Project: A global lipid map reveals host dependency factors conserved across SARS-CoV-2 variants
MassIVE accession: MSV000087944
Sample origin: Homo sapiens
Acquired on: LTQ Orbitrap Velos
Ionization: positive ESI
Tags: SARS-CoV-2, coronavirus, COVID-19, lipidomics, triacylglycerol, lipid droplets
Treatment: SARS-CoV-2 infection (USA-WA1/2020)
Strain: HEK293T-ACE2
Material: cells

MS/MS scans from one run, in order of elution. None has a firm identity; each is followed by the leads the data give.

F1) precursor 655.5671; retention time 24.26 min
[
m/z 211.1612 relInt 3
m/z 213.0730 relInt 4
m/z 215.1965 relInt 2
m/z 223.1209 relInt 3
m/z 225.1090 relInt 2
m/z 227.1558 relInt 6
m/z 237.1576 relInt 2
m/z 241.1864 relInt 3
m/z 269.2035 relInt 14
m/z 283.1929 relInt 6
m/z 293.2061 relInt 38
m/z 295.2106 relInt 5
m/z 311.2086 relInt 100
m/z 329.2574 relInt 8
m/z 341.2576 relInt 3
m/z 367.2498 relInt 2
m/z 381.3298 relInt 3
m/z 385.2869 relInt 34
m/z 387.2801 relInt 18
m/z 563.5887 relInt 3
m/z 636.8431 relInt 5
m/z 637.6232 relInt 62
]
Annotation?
The ion is C43H75O4+. This scan alone may not settle the call. Some main peaks are unassigned, so the spectrum may be mixed.

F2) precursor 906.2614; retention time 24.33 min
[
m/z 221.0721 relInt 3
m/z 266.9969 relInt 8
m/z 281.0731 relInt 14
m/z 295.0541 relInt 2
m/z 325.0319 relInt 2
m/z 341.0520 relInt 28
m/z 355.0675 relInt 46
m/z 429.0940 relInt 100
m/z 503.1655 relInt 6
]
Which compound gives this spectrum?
Likely siloxane background ion. This scan alone may not settle the call. (p = 0.93)

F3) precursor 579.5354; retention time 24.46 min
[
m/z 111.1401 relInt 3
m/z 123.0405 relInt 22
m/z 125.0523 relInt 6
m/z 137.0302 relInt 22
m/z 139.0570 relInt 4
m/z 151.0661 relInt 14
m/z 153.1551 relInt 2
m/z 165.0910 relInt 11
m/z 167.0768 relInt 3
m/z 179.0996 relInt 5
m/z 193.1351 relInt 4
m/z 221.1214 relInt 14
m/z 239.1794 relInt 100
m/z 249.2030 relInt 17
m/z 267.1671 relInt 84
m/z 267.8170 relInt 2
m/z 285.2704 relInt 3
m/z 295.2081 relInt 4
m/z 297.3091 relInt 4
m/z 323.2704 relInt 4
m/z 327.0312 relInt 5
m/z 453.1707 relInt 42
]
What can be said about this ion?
The ion is C37H71O4+. This scan alone may not settle the call. Some main peaks are unassigned, so the spectrum may be mixed.

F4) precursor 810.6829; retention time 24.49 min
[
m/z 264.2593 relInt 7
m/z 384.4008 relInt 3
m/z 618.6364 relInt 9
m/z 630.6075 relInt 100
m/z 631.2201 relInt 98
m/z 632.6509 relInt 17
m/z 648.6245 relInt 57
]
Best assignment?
Tentative composition C48H92NO8+.

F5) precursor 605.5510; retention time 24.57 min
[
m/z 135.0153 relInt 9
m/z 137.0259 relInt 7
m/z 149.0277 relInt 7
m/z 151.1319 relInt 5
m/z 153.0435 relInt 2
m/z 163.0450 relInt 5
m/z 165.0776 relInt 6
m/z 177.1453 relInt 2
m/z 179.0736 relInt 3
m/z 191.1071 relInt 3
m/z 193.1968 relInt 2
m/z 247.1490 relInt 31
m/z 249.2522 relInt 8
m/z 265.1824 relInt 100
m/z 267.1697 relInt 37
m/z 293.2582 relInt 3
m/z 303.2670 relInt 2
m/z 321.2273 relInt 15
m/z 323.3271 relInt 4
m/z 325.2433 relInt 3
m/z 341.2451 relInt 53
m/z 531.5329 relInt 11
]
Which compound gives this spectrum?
The ion is C39H73O4+. This scan alone may not settle the call.

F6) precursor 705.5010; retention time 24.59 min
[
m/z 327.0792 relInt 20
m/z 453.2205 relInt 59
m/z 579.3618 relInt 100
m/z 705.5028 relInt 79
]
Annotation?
Tentative composition C45H70O4P+. This scan alone may not settle the call. (p = 0.80).
Peaks:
  327.0792 C18H16O4P+
  453.2205 C27H34O4P+
  579.3618 C36H52O4P+
  705.5028 C45H70O4P+ (precursor)
Chance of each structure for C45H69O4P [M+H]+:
  0.25 tris(2-nonylphenyl) phosphate, CCCCCCCCCc1ccccc1OP(=O)(Oc1ccccc1CCCCCCCCC)Oc1ccccc1CCCCCCCCC
  0.03 tris(4-nonylphenyl) phosphate, CCCCCCCCCc1ccc(OP(=O)(Oc2ccc(CCCCCCCCC)cc2)Oc2ccc(CCCCCCCCC)cc2)cc1
  0.72 none of these

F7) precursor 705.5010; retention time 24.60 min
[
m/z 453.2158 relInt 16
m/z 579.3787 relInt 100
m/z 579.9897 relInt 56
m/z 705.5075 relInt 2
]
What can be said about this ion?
Tentative composition C45H70O4P+. This scan alone may not settle the call. Some main peaks are unassigned, so the spectrum may be mixed.

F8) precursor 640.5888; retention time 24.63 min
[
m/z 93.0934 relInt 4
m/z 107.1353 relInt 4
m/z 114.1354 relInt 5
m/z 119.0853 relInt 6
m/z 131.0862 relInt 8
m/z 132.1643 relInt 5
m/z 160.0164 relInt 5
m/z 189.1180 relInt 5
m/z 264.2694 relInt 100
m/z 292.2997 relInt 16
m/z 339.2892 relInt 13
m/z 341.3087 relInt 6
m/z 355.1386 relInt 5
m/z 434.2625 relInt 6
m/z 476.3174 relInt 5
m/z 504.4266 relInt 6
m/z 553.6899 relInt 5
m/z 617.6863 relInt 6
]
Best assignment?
Tentative composition C39H78NO5+. (p = 0.89).
Peaks:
  119.0853 C9H11+
  131.0862 C10H11+
  264.2694 C18H34N+
  292.2997 C20H38N+
  339.2892 C21H39O3+

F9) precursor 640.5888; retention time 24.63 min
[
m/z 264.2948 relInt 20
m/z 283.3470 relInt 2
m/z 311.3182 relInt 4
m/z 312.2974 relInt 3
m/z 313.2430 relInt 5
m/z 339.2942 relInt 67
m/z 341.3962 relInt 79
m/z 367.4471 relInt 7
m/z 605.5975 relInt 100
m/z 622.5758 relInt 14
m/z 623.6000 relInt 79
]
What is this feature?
Tentative composition C39H78NO5+. Some main peaks are unassigned, so the spectrum may be mixed.

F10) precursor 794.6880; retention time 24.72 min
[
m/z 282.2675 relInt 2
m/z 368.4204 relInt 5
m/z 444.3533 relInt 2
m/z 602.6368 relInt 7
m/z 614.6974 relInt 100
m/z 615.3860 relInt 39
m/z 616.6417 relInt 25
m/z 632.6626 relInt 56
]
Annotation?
The ion is C48H92NO7+. This scan alone may not settle the call.

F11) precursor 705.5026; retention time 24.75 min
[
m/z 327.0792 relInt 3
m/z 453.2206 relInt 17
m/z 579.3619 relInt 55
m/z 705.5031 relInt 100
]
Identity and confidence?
Tentative composition C45H70O4P+. This scan alone may not settle the call. (p = 0.81).
Peaks:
  327.0792 C18H16O4P+
  453.2206 C27H34O4P+
  579.3619 C36H52O4P+
  705.5031 C45H70O4P+ (precursor)
Chance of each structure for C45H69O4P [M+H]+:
  0.25 tris(2-nonylphenyl) phosphate, CCCCCCCCCc1ccccc1OP(=O)(Oc1ccccc1CCCCCCCCC)Oc1ccccc1CCCCCCCCC
  0.03 tris(4-nonylphenyl) phosphate, CCCCCCCCCc1ccc(OP(=O)(Oc2ccc(CCCCCCCCC)cc2)Oc2ccc(CCCCCCCCC)cc2)cc1
  0.72 none of these

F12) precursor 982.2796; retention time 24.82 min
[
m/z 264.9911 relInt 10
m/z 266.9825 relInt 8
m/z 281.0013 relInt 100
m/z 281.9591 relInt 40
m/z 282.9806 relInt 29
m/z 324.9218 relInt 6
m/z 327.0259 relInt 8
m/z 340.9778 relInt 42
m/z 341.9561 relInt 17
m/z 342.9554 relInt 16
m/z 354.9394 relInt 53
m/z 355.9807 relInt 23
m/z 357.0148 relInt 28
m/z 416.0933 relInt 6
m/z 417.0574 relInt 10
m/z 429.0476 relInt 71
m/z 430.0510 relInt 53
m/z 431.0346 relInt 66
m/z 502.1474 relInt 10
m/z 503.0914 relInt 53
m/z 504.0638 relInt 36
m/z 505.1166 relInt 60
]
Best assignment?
Likely siloxane background ion. This scan alone may not settle the call. (p = 0.93)

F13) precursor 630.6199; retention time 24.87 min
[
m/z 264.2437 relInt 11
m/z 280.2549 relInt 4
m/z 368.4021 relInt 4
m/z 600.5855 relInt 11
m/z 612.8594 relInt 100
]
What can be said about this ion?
The ion is C42H80NO2+. This scan alone may not settle the call. Some main peaks are unassigned, so the spectrum may be mixed.

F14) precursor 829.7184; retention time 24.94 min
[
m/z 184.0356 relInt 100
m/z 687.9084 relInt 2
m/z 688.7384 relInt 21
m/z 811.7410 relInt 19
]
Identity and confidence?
Tentative composition C48H98N2O6P+. This scan alone may not settle the call.

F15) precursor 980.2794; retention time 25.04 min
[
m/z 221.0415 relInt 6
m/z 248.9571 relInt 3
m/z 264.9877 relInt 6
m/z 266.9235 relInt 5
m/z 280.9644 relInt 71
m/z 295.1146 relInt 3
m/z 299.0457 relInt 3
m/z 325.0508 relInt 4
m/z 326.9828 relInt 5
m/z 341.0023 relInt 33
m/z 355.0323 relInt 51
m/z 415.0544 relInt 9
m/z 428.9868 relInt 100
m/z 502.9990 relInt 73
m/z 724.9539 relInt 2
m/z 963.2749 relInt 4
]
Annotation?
Likely siloxane background ion. This scan alone may not settle the call. (p = 0.89)

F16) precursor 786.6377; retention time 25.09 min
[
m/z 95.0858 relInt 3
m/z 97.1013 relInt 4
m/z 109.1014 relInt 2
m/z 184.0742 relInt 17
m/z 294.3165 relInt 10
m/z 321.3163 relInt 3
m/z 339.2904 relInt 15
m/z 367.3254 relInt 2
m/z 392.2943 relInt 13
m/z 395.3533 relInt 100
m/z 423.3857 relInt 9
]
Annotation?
A weak lead: PE O-40:2, C45H88NO7P, [M+H]+. (p = 0.62).
Peaks:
  184.0742 C5H15NO4P+
  294.3165 C20H40N+
  339.2904 C21H39O3+
  392.2943 C20H43NO4P+
  395.3533 C25H47O3+
  423.3857 C27H51O3+

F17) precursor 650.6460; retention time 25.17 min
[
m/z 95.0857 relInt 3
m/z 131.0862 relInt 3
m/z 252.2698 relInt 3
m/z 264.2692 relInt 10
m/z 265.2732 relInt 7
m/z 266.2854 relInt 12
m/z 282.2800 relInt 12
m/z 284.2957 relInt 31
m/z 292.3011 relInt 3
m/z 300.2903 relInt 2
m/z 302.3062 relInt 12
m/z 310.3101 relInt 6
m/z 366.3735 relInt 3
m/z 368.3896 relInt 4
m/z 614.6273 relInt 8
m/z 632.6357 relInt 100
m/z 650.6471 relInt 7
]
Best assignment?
A weak lead: Cer 42:1;O2, C42H83NO3, [M+H]+. (p = 0.65).
Peaks:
  264.2692 C18H34N+
  266.2854 C18H36N+
  282.2800 C18H36NO+
  284.2957 C18H38NO+
  302.3062 C18H40NO2+
  368.3896 C24H50NO+
  614.6273 C42H80NO+
  632.6357 C42H82NO2+
  650.6471 C42H84NO3+ (precursor)

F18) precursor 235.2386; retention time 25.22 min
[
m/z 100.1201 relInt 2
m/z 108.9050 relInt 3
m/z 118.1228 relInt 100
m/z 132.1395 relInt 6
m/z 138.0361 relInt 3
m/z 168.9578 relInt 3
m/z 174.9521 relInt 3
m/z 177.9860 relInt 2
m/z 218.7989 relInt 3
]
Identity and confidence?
Tentative composition C12H31N2O2+. (p = 0.68).
Peaks:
  118.1228 C6H16NO+
  132.1395 C7H18NO+

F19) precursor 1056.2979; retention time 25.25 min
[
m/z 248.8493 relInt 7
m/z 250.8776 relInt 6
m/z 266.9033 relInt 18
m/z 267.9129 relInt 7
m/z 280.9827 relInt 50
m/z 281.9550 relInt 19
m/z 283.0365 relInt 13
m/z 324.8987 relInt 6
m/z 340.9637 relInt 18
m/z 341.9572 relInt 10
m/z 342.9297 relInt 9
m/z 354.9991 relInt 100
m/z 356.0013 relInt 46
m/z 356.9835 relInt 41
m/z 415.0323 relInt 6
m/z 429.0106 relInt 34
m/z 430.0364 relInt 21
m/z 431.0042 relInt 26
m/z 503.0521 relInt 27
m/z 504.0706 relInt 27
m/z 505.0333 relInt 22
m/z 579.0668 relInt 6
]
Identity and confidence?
Likely siloxane background ion. This scan alone may not settle the call. (p = 0.93)

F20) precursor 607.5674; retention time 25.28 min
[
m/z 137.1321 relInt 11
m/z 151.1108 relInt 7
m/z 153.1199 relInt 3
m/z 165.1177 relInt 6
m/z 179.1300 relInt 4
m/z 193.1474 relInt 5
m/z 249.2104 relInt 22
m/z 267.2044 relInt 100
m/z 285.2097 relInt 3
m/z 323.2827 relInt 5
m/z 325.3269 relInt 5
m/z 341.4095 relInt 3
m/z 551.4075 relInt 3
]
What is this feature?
The ion is C39H75O4+. This scan alone may not settle the call. Some main peaks are unassigned, so the spectrum may be mixed.

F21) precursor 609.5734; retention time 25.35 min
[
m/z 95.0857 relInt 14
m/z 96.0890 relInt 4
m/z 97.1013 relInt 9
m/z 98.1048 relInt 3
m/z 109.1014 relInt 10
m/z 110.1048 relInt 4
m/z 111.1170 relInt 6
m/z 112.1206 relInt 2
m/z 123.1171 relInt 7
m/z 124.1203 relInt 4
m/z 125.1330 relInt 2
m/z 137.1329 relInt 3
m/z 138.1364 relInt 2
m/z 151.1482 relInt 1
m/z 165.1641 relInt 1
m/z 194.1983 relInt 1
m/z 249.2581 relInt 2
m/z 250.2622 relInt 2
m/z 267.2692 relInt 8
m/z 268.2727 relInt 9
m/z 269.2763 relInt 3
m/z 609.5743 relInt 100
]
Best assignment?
By mass alone: 165.1641 C12H21+, 151.1482 C11H19+, 137.1329 C10H17+, 125.1330 C9H17+, 123.1171 C9H15+, 111.1170 C8H15+, 109.1014 C8H13+, 97.1013 C7H13+, 95.0857 C7H11+. Formula: undetermined. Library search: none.

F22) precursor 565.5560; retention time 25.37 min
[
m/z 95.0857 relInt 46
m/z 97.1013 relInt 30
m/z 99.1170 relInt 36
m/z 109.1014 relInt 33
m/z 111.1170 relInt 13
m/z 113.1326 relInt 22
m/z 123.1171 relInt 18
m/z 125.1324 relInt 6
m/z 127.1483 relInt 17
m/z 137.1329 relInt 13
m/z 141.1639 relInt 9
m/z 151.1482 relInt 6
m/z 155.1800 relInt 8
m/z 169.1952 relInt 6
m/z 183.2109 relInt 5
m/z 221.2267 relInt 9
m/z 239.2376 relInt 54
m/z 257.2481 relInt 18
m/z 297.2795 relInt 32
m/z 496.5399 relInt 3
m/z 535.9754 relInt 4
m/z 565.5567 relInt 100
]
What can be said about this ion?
Tentative composition C37H73O3+. Another ion of the same compound would help confirm this. (p = 0.67).
Peaks:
  95.0857 C7H11+
  97.1013 C7H13+
  99.1170 C7H15+
  109.1014 C8H13+
  111.1170 C8H15+
  113.1326 C8H17+
  123.1171 C9H15+
  125.1324 C9H17+
  127.1483 C9H19+
  137.1329 C10H17+
  141.1639 C10H21+
  151.1482 C11H19+
  155.1800 C11H23+
  169.1952 C12H25+
  183.2109 C13H27+
  221.2267 C16H29+
  239.2376 C16H31O+
  257.2481 C16H33O2+
  297.2795 C19H37O2+
  565.5567 C37H73O3+ (precursor)
